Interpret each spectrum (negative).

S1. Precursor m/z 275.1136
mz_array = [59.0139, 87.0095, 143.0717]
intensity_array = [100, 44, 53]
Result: Ion formula probably C12H19O7-. (p = 0.57) The spectrum may be mixed. Retention 6.8 min. Collision energy 30.
Annotated peaks: 143.0717 C7H11O3-; 87.0095 C3H3O3-; 59.0139 C2H3O2-

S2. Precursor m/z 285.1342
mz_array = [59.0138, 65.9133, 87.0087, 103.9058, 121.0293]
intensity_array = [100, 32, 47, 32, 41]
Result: Ion formula probably C14H21O6-. (p = 0.89) The spectrum may be mixed. Retention 6.8 min. Collision energy 30.
Annotated peaks: 121.0293 C7H5O2-; 87.0087 C3H3O3-; 59.0138 C2H3O2-

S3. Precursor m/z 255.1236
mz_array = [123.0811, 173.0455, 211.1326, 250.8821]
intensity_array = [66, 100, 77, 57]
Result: Ion formula probably C13H19O5-. (p = 0.79) The spectrum may be mixed. Retention 6.8 min. Collision energy 30.
Candidates for C13H20O5 [M-H]-, with the chance of each: Tricladic acid A, C=C(C(=O)O)C(=CCCCCCC(C)O)C(=O)O, p=0.09; Tricladic acid B, C=C(C(=O)O)C(=CCCCCC(O)CC)C(=O)O, p=0.07; Tricladic acid C, C=C(C(=O)O)C(=CCCCCCCCO)C(=O)O, p=0.03; not listed, p=0.81
Annotated peaks: 173.0455 C7H9O5- (C6H10 lost); 123.0811 C8H11O-

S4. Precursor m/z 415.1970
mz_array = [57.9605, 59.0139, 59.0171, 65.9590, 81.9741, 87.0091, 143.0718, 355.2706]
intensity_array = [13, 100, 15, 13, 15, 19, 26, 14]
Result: Ion formula probably C20H31O9-. (p = 0.71) The spectrum may be mixed. Retention 6.8 min. Collision energy 30.
Annotated peaks: 143.0718 C7H11O3-; 87.0091 C3H3O3-; 59.0139 C2H3O2-

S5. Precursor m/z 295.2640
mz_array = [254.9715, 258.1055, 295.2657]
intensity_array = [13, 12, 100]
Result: Ion formula probably C19H35O2-. A better scan would help confirm this. Retention 6.8 min. Collision energy 30.

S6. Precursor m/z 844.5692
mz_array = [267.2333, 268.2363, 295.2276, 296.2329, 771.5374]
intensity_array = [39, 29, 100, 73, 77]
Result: The ion is C45H83NO11P-. A better scan would help confirm this. Retention 6.8 min. Collision energy 30.

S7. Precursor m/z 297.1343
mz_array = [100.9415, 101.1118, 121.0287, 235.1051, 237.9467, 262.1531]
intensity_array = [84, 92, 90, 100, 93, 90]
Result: Ion formula probably C15H21O6-. A better scan would help confirm this. The spectrum may be mixed. Retention 6.8 min. Collision energy 30.

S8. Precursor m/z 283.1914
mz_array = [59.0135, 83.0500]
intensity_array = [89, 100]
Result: The ion is C16H27O4-. A better scan would help confirm this. (p = 0.94) The spectrum may be mixed. Retention 6.8 min. Collision energy 30.
Annotated peaks: 83.0500 C5H7O-; 59.0135 C2H3O2-

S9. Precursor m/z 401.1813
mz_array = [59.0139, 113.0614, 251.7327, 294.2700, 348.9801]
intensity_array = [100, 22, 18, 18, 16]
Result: Ion formula probably C19H29O9-. (p = 0.88) The spectrum may be mixed. Retention 6.8 min. Collision energy 30.
Annotated peaks: 113.0614 C6H9O2-; 59.0139 C2H3O2-

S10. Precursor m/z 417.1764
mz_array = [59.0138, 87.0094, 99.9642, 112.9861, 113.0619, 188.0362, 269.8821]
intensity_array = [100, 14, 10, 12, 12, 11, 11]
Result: The ion is C19H29O10-. A better scan would help confirm this. (p = 0.92) The spectrum may be mixed. Retention 6.8 min. Collision energy 30.
Annotated peaks: 87.0094 C3H3O3-; 59.0138 C2H3O2-

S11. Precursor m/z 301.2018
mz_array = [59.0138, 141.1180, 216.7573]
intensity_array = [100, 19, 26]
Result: Ion formula probably C16H29O5-. (p = 0.86) The spectrum may be mixed. Retention 6.8 min. Collision energy 30.
Annotated peaks: 59.0138 C2H3O2-

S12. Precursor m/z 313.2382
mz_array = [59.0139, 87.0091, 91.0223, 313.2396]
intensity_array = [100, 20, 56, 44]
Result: Ion formula probably C18H33O4-. (p = 0.57) The spectrum may be mixed. Retention 6.8 min. Collision energy 30.
Annotated peaks: 313.2396 C18H33O4- (precursor); 87.0091 C3H3O3-; 59.0139 C2H3O2-

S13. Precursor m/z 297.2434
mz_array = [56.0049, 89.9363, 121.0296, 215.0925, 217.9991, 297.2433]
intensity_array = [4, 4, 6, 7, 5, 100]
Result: Ion formula probably C18H33O3-. A better scan would help confirm this. The spectrum may be mixed. Retention 6.8 min. Collision energy 30.

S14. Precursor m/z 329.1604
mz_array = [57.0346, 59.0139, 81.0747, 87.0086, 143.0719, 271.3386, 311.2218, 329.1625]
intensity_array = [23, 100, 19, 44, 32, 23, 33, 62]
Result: The ion is C16H25O7-. A better scan would help confirm this. (p = 0.90) The spectrum may be mixed. Retention 6.8 min. Collision energy 30.
Annotated peaks: 329.1625 C16H25O7- (precursor); 143.0719 C7H11O3-; 87.0086 C3H3O3-; 59.0139 C2H3O2-; 57.0346 C3H5O-

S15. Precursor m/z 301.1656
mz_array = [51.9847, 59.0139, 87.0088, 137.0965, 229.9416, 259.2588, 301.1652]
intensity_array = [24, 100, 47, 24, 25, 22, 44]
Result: Ion formula probably C15H25O6-. (p = 0.88) The spectrum may be mixed. Retention 6.8 min. Collision energy 30.
Annotated peaks: 301.1652 C15H25O6- (precursor); 137.0965 C9H13O-; 87.0088 C3H3O3-; 59.0139 C2H3O2-

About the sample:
Species: Caenorhabditis elegans
Instrument: Thermo Orbitrap ID-X Tribrid
Study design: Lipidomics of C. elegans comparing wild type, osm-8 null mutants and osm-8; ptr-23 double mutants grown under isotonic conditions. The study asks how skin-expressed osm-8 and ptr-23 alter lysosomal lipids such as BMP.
Run details: genotype: osm-8(dr170) ptr-23(dr180) double mutant; method: negative mode lipidomics, C18; time: day 1 adult; material: whole worms (day 1 adults); medium: NGM plates with OP50, 51 mM NaCl
Project: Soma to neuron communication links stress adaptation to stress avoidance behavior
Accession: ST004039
